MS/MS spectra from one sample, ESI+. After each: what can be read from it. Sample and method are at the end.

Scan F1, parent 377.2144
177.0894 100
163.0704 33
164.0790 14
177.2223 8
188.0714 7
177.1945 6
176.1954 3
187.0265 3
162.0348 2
Likely COCN(CO)c1nc(N(COC)COC)nc(N(COC)COC)n1 or a close isomer (C14H28N6O6, [M+H]+). RT 2.5 min.
Possible structures for C14H28N6O6 [M+H]+ (probability): COCN(CO)c1nc(N(COC)COC)nc(N(COC)COC)n1: 47%; COCN(COC)c1nc(N(COC)COC)nc(N(COC)OC)n1: 9%; not listed: 44%

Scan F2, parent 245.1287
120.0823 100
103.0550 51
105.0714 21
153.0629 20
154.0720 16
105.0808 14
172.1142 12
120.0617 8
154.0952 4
The ion is C14H17N2O2+. This scan alone may not settle the call. RT 2.0 min.

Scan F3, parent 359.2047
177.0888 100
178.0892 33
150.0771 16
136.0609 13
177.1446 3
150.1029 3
The ion is C14H27N6O5+. This scan alone may not settle the call. RT 2.7 min.
Possible structures for C14H28N6O6 [M+H-H2O]+ (probability): COCN(CO)c1nc(N(COC)COC)nc(N(COC)COC)n1: 30%; not listed: 70%

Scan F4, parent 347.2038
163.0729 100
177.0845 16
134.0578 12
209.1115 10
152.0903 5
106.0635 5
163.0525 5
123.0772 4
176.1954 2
[M+H]+ of C13H26N6O5; best candidate, uncertain: COCNc1nc(N(COC)COC)nc(N(COC)COC)n1. This scan alone may not settle the call. RT 2.4 min.
Possible structures for C13H26N6O5 [M+H]+ (probability): COCNc1nc(N(COC)COC)nc(N(COC)COC)n1: 64%; not listed: 36%

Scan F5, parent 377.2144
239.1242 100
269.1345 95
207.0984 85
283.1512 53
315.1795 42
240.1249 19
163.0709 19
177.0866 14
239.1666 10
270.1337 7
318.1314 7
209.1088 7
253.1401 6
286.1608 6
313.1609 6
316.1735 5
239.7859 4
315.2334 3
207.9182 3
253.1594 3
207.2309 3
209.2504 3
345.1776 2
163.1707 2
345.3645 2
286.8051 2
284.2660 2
[M+H]+ of C14H28N6O6; best candidate, uncertain: COCN(CO)c1nc(N(COC)COC)nc(N(COC)COC)n1. RT 2.5 min.
Possible structures for C14H28N6O6 [M+H]+ (probability): COCN(CO)c1nc(N(COC)COC)nc(N(COC)COC)n1: 53%; COCN(COC)c1nc(N(COC)COC)nc(N(COC)OC)n1: 4%; not listed: 43%

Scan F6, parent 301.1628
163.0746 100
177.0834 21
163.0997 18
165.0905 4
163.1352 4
Ion C11H21N6O4+, likely [M+H]+ of C11H20N6O4; structure open. This scan alone may not settle the call. RT 2.1 min.

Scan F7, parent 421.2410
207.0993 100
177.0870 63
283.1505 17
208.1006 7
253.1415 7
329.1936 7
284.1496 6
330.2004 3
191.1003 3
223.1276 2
[M+H]+ of C16H32N6O7, probably COCOCN(COC)c1nc(N(COC)COC)nc(N(COC)COC)n1. Class: Organonitrogen compounds. RT 2.9 min.
Possible structures for C16H32N6O7 [M+H]+ (probability): COCOCN(COC)c1nc(N(COC)COC)nc(N(COC)COC)n1: 75%; not listed: 25%

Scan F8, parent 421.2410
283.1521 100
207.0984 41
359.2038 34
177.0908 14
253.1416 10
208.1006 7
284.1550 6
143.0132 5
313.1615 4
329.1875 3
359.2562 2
[M+H]+ of C16H32N6O7, probably COCOCN(COC)c1nc(N(COC)COC)nc(N(COC)COC)n1. RT 2.9 min.
Possible structures for C16H32N6O7 [M+H]+ (probability): COCOCN(COC)c1nc(N(COC)COC)nc(N(COC)COC)n1: 74%; not listed: 26%

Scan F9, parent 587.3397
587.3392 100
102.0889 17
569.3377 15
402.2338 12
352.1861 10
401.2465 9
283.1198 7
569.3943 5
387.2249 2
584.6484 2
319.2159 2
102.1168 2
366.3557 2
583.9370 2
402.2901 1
[M+H]+ of C26H46N6O9, probably desmethylenylnocardamine, O=C1CCC(=O)N(O)CCCCCNC(=O)CCC(=O)N(O)CCCCNC(=O)CCC(=O)N(O)CCCCCN1. This scan alone may not settle the call. RT 1.9 min.
Possible structures for C26H46N6O9 [M+H]+ (probability): desmethylenylnocardamine, O=C1CCC(=O)N(O)CCCCCNC(=O)CCC(=O)N(O)CCCCNC(=O)CCC(=O)N(O)CCCCCN1: 84%; not listed: 16%

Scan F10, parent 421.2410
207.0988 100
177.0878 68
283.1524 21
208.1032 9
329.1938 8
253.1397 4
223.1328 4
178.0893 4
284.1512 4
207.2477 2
[M+H]+ of C16H32N6O7, probably COCOCN(COC)c1nc(N(COC)COC)nc(N(COC)COC)n1. Class: Organonitrogen compounds. RT 2.9 min.
Possible structures for C16H32N6O7 [M+H]+ (probability): COCOCN(COC)c1nc(N(COC)COC)nc(N(COC)COC)n1: 75%; not listed: 25%

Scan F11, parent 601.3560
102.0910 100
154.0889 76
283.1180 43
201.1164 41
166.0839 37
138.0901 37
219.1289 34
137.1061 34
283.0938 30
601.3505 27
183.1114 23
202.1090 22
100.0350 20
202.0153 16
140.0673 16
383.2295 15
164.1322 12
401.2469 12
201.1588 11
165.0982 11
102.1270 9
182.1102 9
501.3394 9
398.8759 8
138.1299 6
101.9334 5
[M+H]+ of C27H48N6O9, probably deferrioxamine E, O=C1CCC(O)=NCCCCCN(O)C(=O)CCC(O)=NCCCCCN(O)C(=O)CCC(O)=NCCCCCN1O. RT 1.9 min.
Possible structures for C27H48N6O9 [M+H]+ (probability): deferrioxamine E, O=C1CCC(O)=NCCCCCN(O)C(=O)CCC(O)=NCCCCCN(O)C(=O)CCC(O)=NCCCCCN1O: 78%; not listed: 22%

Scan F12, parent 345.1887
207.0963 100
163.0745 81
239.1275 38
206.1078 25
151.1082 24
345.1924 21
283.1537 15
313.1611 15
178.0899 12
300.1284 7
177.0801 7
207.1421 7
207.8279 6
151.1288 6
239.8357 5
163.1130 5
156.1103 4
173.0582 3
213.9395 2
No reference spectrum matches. Formula: undetermined. Precursor loses CH4O to 313.1611. RT 2.5 min.

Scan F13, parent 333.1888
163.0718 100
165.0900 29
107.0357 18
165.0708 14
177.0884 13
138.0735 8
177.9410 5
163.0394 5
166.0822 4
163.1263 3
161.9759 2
Ion C12H25N6O5+, likely [M+H]+ of C12H24N6O5; structure open. This scan alone may not settle the call. RT 2.1 min.
Possible structures for C12H24N6O5 [M+H]+ (probability): COCN(COC)c1nc(NCO)nc(N(COC)COC)n1: 42%; COCNc1nc(N(CO)COC)nc(N(COC)COC)n1: 27%; not listed: 31%

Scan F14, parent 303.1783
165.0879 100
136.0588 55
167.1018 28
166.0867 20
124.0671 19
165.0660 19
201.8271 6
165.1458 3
Ion formula probably C11H23N6O4+. This scan alone may not settle the call. RT 2.0 min.

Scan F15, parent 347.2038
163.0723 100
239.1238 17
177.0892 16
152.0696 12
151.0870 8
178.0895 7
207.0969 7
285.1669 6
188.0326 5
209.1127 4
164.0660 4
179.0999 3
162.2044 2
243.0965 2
[M+H]+ of C13H26N6O5; best candidate, uncertain: COCNc1nc(N(COC)COC)nc(N(COC)COC)n1. Class: Triazines. RT 2.4 min.
Possible structures for C13H26N6O5 [M+H]+ (probability): COCNc1nc(N(COC)COC)nc(N(COC)COC)n1: 66%; not listed: 34%

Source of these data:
Source: Salinispora oceanensis
Acquired on: 6520 Quadrupole Time-of-Flight LC/MS
Preparation in this study: Cultures grown in A1 medium, extracted with ethyl acetate at day 7 and 12; LC-MS on an Agilent 6520 Q-TOF, positive ionization.
Time: day 7
Setting: isolation site: Fiji
Medium: A1 medium
Extract: ethyl acetate
Strain: CNT_403
Data set: Salinispora chemotyping project
Tags: salinispora
